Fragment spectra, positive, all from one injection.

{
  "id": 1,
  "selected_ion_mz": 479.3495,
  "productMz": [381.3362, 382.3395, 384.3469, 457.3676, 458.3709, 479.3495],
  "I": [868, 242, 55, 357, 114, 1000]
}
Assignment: Ion C30H48NaO3+, likely [M+Na]+ of C30H48O3; structure open. Another ion of the same compound would help confirm this. Estimated probability 0.77.

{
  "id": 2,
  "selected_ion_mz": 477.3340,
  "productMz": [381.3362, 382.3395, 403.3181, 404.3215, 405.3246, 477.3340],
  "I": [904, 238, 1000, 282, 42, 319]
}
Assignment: Composition C30H46NaO3+; not identified further. Another ion of the same compound would help confirm this.

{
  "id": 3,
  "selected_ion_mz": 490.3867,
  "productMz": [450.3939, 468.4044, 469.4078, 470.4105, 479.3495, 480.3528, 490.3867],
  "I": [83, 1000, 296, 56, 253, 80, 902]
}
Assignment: Composition C28H53NNaO4+; not identified further. Another ion of the same compound would help confirm this. Some main peaks are unassigned, so the spectrum may be mixed.

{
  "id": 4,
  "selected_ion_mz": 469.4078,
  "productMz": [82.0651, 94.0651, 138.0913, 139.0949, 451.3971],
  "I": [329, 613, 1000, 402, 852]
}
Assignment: Mass differences fit H2O to 451.3971. Composition C28H54NO4+; not identified further. The selected precursor is its M+1 isotope peak. Estimated probability 0.93.

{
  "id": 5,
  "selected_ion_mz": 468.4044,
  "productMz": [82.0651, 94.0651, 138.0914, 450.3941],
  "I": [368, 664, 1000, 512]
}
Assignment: Mass differences fit H2O to 450.3941. Best ion formula, uncertain: C28H54NO4+. Estimated probability 0.83.

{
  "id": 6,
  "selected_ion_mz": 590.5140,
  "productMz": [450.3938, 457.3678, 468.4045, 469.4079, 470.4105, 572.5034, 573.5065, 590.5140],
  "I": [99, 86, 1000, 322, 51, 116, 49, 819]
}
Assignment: Mass differences fit H2O to 572.5034. Best ion formula, uncertain: C37H68NO4+. This scan alone may not settle the call. Estimated probability 0.86.

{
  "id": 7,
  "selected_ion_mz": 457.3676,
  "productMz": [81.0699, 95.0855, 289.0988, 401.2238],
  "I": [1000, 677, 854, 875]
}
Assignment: Composition C30H49O3+; not identified further. Some main peaks are unassigned, so the spectrum may be mixed.

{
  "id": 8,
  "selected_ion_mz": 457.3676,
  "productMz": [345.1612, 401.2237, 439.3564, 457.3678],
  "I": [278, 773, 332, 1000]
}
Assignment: Mass differences fit H2O to 439.3564. Best ion formula, uncertain: C30H49O3+.

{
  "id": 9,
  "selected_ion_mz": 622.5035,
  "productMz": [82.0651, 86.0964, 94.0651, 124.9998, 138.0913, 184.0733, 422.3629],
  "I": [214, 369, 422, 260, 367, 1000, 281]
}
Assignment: Fragments with one fitting formula: 138.0913 C8H12NO+, 94.0651 C6H8N+, 86.0964 C5H12N+. No confident formula. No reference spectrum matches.

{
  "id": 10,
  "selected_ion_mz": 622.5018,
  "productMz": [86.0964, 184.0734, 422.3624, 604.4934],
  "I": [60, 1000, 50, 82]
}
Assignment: Fragments with one fitting formula: 86.0964 C5H12N+. Ranked ion formulas (unconfirmed): C35H69NNaO6+, score 0.18. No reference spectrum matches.

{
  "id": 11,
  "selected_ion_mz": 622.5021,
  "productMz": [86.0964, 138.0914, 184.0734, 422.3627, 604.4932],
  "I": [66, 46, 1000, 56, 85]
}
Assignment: Fragments with one fitting formula: 86.0964 C5H12N+. Ranked ion formulas (unconfirmed): C35H69NNaO6+, score 0.15. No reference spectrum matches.

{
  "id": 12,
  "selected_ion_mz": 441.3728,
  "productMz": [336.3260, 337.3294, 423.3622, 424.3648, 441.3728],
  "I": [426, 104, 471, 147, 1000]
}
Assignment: Mass differences fit H2O to 423.3622. Composition C30H49O2+; not identified further. This scan alone may not settle the call.

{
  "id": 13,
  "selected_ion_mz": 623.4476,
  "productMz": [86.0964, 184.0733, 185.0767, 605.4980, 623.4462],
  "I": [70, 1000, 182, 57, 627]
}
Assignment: Ion C32H65NO8P+, likely [M+H]+ of C32H64NO8P; structure open. Likely class: Glycerophospholipids. The selected precursor is its M+1 isotope peak. Estimated probability 0.82.

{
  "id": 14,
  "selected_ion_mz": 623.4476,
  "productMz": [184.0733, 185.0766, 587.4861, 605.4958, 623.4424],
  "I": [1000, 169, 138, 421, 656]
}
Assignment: Ion C32H65NO8P+, likely [M+H]+ of C32H64NO8P; structure open. Likely class: Glycerophospholipids. The selected precursor is its M+1 isotope peak. Estimated probability 0.82.

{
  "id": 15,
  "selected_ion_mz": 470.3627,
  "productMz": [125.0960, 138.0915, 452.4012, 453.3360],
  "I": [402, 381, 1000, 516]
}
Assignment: Mass differences fit NH3 to 453.3360. Composition C30H48NO3+; not identified further. This scan alone may not settle the call. Estimated probability 0.97.
